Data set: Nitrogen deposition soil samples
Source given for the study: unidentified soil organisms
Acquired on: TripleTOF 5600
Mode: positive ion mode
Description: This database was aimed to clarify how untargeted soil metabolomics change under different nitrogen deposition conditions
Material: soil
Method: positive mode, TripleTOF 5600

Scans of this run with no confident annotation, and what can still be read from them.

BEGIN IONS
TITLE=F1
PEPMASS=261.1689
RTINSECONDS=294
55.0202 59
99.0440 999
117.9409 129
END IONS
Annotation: Ion C13H25O5+, likely [M+H]+ of C13H24O5; structure open.
Structure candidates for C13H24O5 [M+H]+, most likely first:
- 0.15 2-(2-butoxy-2-ethoxyethoxy)ethyl prop-2-enoate, C=CC(=O)OCCOCC(OCC)OCCCC
- 0.08 2-(4-propoxybutoxymethoxy)ethyl prop-2-enoate, C=CC(=O)OCCOCOCCCCOCCC
- 0.77 something else
Assigned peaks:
- 99.0440: C5H7O2+

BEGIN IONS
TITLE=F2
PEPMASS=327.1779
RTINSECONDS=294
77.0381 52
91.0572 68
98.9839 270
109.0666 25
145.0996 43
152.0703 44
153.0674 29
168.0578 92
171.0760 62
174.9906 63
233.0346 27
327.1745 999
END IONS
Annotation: Best ion formula, uncertain: C15H28NaO6+. Another ion of the same compound would help confirm this.
Assigned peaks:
- 77.0381: C6H5+
- 327.1745: precursor

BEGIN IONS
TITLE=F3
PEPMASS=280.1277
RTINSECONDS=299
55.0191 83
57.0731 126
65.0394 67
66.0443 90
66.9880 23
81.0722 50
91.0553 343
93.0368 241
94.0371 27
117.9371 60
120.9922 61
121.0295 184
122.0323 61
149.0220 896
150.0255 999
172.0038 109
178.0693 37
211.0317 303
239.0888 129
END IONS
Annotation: Low-mass fragments fit 91.0553 C7H7+, 65.0394 C5H5+, 55.0191 C3H3O+. Commonly read as 91.0553 (benzyl or tropylium), though other structures fit. No formula scored well. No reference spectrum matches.

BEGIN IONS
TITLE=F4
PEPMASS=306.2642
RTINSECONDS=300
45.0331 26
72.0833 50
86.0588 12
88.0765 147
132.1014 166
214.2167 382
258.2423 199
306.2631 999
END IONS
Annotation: Best ion formula, uncertain: C16H36NO4+.
Structure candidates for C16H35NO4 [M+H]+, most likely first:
- 0.09 3-[decyl(2,3-dihydroxypropyl)amino]propane-1,2-diol, CCCCCCCCCCN(CC(O)CO)CC(O)CO
- 0.06 CCCCCCCCCC[N+]([O-])(CCO)CCOCCO (in silico)
- 0.85 something else
Assigned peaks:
- 45.0331: C2H5O+
- 88.0765: C4H10NO+
- 132.1014: C6H14NO2+
- 214.2167: C13H28NO+ loss of C3H8O3
- 258.2423: C15H32NO2+ loss of CH4O2
- 306.2631: precursor

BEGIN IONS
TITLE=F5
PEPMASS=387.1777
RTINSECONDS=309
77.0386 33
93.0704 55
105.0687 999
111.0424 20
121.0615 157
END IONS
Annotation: [M+H]+ of C22H26O6; best candidate, uncertain: Cc1ccc(C2OC3COC(c4ccc(C)cc4)OC3C(C(O)CO)O2)cc1.
Structure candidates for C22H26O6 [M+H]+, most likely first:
- 0.66 Cc1ccc(C2OC3COC(c4ccc(C)cc4)OC3C(C(O)CO)O2)cc1
- 0.03 Cc1ccccc1C1OC2COC(c3ccccc3C)OC2C(C(O)CO)O1
- 0.31 something else
Assigned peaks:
- 93.0704: C7H9+
- 105.0687: C8H9+

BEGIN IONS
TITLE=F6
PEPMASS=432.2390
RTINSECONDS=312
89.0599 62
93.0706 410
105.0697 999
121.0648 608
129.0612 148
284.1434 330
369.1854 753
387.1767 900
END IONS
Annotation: Best ion formula, uncertain: C24H34NO6+. This scan alone may not settle the call.
Assigned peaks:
- 93.0706: C7H9+
- 105.0697: C8H9+
- 121.0648: C8H9O+
- 284.1434: C21H18N+
- 387.1767: C22H27O6+ loss of C2H7N

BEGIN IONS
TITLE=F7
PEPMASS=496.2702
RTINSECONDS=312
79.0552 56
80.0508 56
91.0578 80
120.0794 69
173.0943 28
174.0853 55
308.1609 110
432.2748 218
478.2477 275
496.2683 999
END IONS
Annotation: Best ion formula, uncertain: C29H38NO6+. This scan alone may not settle the call.

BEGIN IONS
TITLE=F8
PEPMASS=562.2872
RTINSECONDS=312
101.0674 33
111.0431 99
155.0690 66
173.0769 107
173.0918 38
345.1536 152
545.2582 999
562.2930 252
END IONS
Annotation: Best ion formula, uncertain: C26H44NO12+.
Assigned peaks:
- 111.0431: C6H7O2+
- 155.0690: C8H11O3+
- 345.1536: C16H25O8+
- 545.2582: C26H41O12+ loss of NH3

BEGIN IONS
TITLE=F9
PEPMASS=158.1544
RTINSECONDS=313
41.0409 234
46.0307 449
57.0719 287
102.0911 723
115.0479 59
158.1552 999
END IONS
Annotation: Best ion formula, uncertain: C9H20NO+. This scan alone may not settle the call.

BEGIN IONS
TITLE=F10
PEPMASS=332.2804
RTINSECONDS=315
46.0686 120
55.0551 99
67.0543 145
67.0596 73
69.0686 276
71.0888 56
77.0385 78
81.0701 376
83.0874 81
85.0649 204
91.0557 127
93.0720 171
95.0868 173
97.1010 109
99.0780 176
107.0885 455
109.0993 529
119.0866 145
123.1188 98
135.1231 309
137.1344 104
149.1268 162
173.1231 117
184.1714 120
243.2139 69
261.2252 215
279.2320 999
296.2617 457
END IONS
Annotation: Best ion formula, uncertain: C18H38NO4+.

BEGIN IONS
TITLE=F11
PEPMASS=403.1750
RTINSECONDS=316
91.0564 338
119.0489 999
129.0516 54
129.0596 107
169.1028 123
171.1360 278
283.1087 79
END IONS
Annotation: Ion C22H27O7+, likely [M+H]+ of C22H26O7; structure open. Class: Benzene and substituted derivatives. This scan alone may not settle the call.
Structure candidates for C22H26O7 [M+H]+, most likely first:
- 0.05 Cc1ccc(C2OC3COC(c4ccc(CO)cc4)OC3C(C(O)CO)O2)cc1 (in silico)
- 0.03 Cc1ccc(C2OCC3OC(c4ccc(CO)cc4)OC(C(O)CO)C3O2)cc1 (in silico)
- 0.03 Cc1ccc(C(=O)OCC(O)C(O)C(O)C2COC(c3ccc(C)cc3)O2)cc1 (in silico)
- 0.89 something else
Assigned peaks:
- 119.0489: C8H7O+
- 169.1028: C13H13+

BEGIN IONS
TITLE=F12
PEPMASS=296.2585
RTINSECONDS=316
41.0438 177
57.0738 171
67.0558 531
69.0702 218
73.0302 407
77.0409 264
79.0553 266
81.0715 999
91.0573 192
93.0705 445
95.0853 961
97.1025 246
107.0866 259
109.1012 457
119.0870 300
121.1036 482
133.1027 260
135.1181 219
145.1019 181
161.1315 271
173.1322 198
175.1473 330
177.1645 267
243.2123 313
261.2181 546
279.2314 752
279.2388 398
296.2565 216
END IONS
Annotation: Composition C18H34NO2+; not identified further.
Assigned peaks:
- 69.0702: C5H9+
- 79.0553: C6H7+
- 93.0705: C7H9+
- 95.0853: C7H11+
- 97.1025: C7H13+
- 107.0866: C8H11+
- 109.1012: C8H13+
- 119.0870: C9H11+
- 133.1027: C10H13+
- 135.1181: C10H15+
- 145.1019: C11H13+
- 161.1315: C12H17+
- 177.1645: C13H21+
- 243.2123: C18H27+ loss of 2 H2O + NH3
- 279.2314: C18H31O2+ loss of NH3
- 296.2565: precursor

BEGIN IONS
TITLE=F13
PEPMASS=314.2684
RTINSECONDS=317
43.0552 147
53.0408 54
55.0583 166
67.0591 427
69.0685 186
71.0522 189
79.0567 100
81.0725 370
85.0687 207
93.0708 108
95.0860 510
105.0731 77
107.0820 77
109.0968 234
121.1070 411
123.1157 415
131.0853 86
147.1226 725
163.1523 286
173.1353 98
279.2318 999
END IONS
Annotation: Composition C18H36NO3+; not identified further. Some main peaks are unassigned, so the spectrum may be mixed.

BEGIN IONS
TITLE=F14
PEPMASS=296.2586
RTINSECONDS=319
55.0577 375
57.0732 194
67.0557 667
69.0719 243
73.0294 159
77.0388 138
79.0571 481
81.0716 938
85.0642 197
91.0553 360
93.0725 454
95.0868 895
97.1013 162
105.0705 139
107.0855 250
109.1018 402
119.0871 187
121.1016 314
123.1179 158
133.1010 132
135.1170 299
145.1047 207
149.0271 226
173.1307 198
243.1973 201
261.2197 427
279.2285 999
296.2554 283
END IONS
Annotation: Composition C18H34NO2+; not identified further.
Assigned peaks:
- 67.0557: C5H7+
- 73.0294: C3H5O2+
- 77.0388: C6H5+
- 85.0642: C5H9O+
- 91.0553: C7H7+
- 95.0868: C7H11+
- 97.1013: C7H13+
- 105.0705: C8H9+
- 107.0855: C8H11+
- 109.1018: C8H13+
- 119.0871: C9H11+
- 121.1016: C9H13+
- 123.1179: C9H15+
- 133.1010: C10H13+
- 135.1170: C10H15+
- 261.2197: C18H29O+ loss of H2O + NH3
- 296.2554: precursor

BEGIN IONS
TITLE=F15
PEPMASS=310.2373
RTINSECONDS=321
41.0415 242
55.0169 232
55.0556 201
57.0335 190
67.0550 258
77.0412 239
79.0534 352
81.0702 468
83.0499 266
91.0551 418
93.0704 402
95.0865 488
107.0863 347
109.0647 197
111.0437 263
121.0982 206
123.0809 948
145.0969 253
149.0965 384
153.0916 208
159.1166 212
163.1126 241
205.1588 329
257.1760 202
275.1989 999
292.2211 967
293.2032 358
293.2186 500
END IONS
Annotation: Best ion formula, uncertain: C18H32NO3+.
Assigned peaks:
- 55.0169: C3H3O+
- 55.0556: C4H7+
- 57.0335: C3H5O+
- 67.0550: C5H7+
- 79.0534: C6H7+
- 81.0702: C6H9+
- 83.0499: C5H7O+
- 91.0551: C7H7+
- 93.0704: C7H9+
- 95.0865: C7H11+
- 107.0863: C8H11+
- 109.0647: C7H9O+
- 111.0437: C6H7O2+
- 123.0809: C8H11O+
- 149.0965: C10H13O+
- 153.0916: C9H13O2+
- 159.1166: C12H15+
- 163.1126: C11H15O+
- 205.1588: C14H21O+
- 275.1989: C18H27O2+ loss of H2O + NH3

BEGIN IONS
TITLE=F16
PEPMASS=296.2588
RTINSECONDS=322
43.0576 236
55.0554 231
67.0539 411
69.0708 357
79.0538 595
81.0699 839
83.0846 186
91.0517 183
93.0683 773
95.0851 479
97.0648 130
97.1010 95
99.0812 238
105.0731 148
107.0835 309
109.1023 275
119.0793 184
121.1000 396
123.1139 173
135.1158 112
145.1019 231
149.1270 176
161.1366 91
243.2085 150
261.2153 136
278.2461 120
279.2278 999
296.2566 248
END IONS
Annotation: Composition C18H34NO2+; not identified further.
Assigned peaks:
- 55.0554: C4H7+
- 67.0539: C5H7+
- 69.0708: C5H9+
- 79.0538: C6H7+
- 81.0699: C6H9+
- 83.0846: C6H11+
- 95.0851: C7H11+
- 97.0648: C6H9O+
- 97.1010: C7H13+
- 99.0812: C6H11O+
- 109.1023: C8H13+
- 121.1000: C9H13+
- 135.1158: C10H15+
- 145.1019: C11H13+
- 243.2085: C18H27+ loss of 2 H2O + NH3
- 278.2461: C18H32NO+ loss of H2O
- 296.2566: precursor

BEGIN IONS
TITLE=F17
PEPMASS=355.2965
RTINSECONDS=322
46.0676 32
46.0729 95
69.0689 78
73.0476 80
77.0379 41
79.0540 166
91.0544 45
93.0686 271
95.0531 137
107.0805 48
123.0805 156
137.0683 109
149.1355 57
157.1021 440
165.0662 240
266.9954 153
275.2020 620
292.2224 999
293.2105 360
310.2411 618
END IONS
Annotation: Losses from the precursor: C2H7N to 310.2411. Low-mass fragments fit 69.0689 C5H9+. No formula scored well. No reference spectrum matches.

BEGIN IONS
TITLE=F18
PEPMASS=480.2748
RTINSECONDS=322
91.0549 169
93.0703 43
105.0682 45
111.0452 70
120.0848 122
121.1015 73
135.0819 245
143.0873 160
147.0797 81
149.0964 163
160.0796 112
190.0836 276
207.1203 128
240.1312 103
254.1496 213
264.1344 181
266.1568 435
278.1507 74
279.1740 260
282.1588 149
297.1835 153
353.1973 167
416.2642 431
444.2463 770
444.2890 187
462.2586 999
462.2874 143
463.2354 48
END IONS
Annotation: Ion C29H38NO5+, likely [M+H]+ of C29H37NO5; structure open.

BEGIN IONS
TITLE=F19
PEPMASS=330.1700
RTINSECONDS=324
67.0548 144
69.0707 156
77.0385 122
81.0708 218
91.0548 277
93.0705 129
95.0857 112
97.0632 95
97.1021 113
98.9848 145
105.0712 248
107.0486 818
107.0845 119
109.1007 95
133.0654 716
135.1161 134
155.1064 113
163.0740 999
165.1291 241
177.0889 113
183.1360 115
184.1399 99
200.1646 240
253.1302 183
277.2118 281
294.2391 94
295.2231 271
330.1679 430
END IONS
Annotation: [M+NH4]+ of C19H20O4; probably c1cc(OCC2CO2)ccc1Cc1ccc(OCC2CO2)cc1 or a near isomer.
Structure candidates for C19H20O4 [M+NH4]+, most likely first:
- 0.42 c1cc(OCC2CO2)ccc1Cc1ccc(OCC2CO2)cc1
- 0.04 c1ccc(OCC2CO2)c(Cc2ccccc2OCC2CO2)c1
- 0.54 something else
Assigned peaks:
- 67.0548: C5H7+
- 69.0707: C5H9+
- 77.0385: C6H5+
- 81.0708: C6H9+
- 91.0548: C7H7+
- 93.0705: C7H9+
- 95.0857: C7H11+
- 97.1021: C7H13+
- 105.0712: C8H9+
- 107.0486: C7H7O+
- 107.0845: C8H11+
- 109.1007: C8H13+
- 133.0654: C9H9O+
- 135.1161: C10H15+
- 155.1064: C9H15O2+
- 163.0740: C10H11O2+
- 330.1679: precursor
